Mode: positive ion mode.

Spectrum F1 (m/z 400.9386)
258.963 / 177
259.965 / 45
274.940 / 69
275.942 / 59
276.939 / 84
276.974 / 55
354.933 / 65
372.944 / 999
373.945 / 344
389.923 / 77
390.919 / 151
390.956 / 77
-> Likely inorganic or metal-containing ion. RT = 0.8 min

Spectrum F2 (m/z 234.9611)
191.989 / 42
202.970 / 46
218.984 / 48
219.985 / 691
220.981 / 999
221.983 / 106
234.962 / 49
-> Likely inorganic or metal-containing ion. RT = 0.8 min

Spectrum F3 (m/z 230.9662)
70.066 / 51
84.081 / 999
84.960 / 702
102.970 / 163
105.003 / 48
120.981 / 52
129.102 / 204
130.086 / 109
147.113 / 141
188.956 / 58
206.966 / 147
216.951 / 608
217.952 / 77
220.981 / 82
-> No confident match or formula. RT = 0.8 min

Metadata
Organism or sample type: Pavona decussata
MS platform: ThermoTM Q-ExactiveTM mass spectrometer
Preparation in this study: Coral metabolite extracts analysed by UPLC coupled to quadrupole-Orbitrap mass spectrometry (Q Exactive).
Material: coral
Project: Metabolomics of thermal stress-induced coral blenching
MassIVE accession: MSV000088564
